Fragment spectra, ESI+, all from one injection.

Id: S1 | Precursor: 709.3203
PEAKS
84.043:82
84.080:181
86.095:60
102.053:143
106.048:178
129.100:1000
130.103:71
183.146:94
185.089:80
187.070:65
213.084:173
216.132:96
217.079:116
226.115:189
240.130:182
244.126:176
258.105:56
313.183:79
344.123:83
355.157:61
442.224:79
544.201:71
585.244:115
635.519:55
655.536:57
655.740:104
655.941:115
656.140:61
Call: Low-mass fragments fit 106.048 C3H8NO3+, 102.053 C4H8NO2+, 86.095 C5H12N+, 84.080 C5H10N+. Possible markers: 84.080 (lysine or pipecolate immonium). RT 176 s.

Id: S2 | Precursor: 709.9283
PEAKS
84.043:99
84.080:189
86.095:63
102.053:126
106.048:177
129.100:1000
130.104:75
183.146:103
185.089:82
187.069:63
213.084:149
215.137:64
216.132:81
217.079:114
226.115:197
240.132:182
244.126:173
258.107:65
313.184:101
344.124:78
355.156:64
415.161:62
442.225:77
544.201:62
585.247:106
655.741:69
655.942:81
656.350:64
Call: Low-mass fragments fit 106.048 C3H8NO3+, 102.053 C4H8NO2+, 86.095 C5H12N+, 84.080 C5H10N+. Possible markers: 84.080 (lysine or pipecolate immonium). RT 177 s.

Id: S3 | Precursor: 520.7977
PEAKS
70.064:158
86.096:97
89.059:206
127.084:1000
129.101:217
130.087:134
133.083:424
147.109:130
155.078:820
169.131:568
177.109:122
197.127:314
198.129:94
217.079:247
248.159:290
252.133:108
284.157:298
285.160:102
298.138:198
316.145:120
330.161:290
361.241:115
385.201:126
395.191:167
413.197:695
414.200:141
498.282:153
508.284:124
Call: Low-mass fragments fit 89.059 C4H9O2+, 86.096 C5H12N+, 70.064 C4H8N+. Possible markers: 89.059 (polyethylene glycol unit), 70.064 (proline immonium). RT 189 s.

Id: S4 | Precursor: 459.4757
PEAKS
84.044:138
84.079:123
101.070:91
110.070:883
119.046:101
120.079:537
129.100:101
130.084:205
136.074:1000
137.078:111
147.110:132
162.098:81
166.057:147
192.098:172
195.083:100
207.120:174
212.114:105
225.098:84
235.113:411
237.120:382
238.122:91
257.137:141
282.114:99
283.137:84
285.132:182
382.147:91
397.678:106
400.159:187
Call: Low-mass fragments fit 101.070 C4H9N2O+, 84.079 C5H10N+. RT 199 s.

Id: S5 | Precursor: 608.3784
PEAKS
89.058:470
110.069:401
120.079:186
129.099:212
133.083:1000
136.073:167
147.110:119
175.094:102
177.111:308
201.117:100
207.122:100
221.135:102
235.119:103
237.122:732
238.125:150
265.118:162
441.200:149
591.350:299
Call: Neutral losses: NH3 to 591.350. [M+NH4]+ of C26H54O14, probably HO-PEG13-OH, OCCOCCOCCOCCOCCOCCOCCOCCOCCOCCOCCOCCOCCO. Class: Organooxygen compounds. RT 199 s.
Structure candidates for C26H54O14 [M+NH4]+, most likely first: HO-PEG13-OH, OCCOCCOCCOCCOCCOCCOCCOCCOCCOCCOCCOCCOCCO: 0.72; none of these: 0.28

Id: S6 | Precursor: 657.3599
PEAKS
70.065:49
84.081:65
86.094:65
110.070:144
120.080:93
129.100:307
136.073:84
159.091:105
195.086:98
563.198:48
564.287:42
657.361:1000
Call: Low-mass fragments fit 86.094 C5H12N+, 84.081 C5H10N+, 70.065 C4H8N+. Possible markers: 86.094 (leucine or isoleucine immonium), 84.081 (lysine or pipecolate immonium), 70.065 (proline immonium). RT 205 s.

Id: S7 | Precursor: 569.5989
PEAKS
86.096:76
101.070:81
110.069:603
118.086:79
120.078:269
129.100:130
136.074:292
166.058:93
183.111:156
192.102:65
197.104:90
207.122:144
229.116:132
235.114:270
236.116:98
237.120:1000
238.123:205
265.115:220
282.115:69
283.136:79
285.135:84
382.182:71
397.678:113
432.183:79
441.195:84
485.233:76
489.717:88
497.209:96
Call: Low-mass fragments fit 118.086 C5H12NO2+, 101.070 C4H9N2O+, 86.096 C5H12N+. RT 214 s.

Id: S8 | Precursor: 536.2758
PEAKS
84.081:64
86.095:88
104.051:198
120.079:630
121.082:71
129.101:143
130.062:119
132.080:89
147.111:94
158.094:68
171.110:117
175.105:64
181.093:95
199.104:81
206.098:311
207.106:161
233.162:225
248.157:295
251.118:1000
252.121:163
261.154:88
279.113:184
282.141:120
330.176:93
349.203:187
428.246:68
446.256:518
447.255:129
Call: Low-mass fragments fit 86.095 C5H12N+, 84.081 C5H10N+. RT 222 s.

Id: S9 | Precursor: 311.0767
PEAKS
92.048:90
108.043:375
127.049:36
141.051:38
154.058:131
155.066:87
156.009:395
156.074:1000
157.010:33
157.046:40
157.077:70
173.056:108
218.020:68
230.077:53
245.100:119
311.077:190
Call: [M+H]+ of C12H14N4O4S, probably Sulfadimethoxine, COc1cc(NS(=O)(=O)c2ccc(N)cc2)nc(OC)n1. Class: Benzene and substituted derivatives. This scan alone may not settle the call. RT 227 s.
Structure candidates for C12H14N4O4S [M+H]+, most likely first: Sulfadimethoxine, COc1cc(NS(=O)(=O)c2ccc(N)cc2)nc(OC)n1: 0.71; sulphamoprine, COc1cc(OC)nc(NS(=O)(=O)c2ccc(N)cc2)n1: 0.08; Sulfadoxine, COc1ncnc(NS(=O)(=O)c2ccc(N)cc2)c1OC: 0.04; none of these: 0.17

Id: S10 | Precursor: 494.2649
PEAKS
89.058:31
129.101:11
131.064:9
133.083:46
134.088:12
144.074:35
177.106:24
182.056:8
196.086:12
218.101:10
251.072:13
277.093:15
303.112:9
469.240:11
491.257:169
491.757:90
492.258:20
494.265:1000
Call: Low-mass fragments fit 89.058 C4H9O2+. Possible markers: 89.058 (polyethylene glycol unit). RT 227 s.

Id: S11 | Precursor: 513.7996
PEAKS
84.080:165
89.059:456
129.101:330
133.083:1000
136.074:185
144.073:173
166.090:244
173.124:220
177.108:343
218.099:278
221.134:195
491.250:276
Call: Low-mass fragments fit 89.059 C4H9O2+, 84.080 C5H10N+. Possible markers: 89.059 (polyethylene glycol unit), 84.080 (lysine or pipecolate immonium). RT 230 s.

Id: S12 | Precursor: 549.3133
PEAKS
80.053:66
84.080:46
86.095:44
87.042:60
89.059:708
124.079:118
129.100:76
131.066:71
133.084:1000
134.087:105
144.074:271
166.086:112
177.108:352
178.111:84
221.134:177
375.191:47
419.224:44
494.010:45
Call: C23H49O14+; most likely C23H48O14 as [M+H]+. No structure assigned. RT 235 s.
Structure candidates for C23H48O14 [M+H]+, most likely first: OCCOCCOCCOCCOCCOC(CO)(CO)OCCOCCOCCOCCOCCO: 0.18; none of these: 0.82

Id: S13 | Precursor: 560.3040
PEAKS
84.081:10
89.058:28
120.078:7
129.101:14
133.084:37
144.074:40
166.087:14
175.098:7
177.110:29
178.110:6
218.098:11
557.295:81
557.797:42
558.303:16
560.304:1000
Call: Low-mass fragments fit 89.058 C4H9O2+, 84.081 C5H10N+. Possible markers: 89.058 (polyethylene glycol unit). RT 235 s.

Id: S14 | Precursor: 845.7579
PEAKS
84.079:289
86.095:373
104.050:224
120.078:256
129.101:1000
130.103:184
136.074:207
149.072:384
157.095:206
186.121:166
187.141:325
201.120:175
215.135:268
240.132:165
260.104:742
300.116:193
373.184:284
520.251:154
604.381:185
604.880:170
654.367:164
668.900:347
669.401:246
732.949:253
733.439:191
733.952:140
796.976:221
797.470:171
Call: Low-mass fragments fit 86.095 C5H12N+, 84.079 C5H10N+. Possible markers: 86.095 (leucine or isoleucine immonium), 84.079 (lysine or pipecolate immonium). RT 236 s.

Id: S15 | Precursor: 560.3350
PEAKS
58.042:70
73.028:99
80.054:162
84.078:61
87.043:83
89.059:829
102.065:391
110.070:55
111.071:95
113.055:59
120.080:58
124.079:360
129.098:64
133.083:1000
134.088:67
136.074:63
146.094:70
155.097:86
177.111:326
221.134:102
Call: Low-mass fragments fit 89.059 C4H9O2+, 87.043 C4H7O2+, 84.078 C5H10N+, 73.028 C3H5O2+. Possible markers: 89.059 (polyethylene glycol unit). RT 236 s.

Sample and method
Species: Homo sapiens
MS platform: impact
Material: intestinal biopsy
Clinical group: inflammatory bowel disease
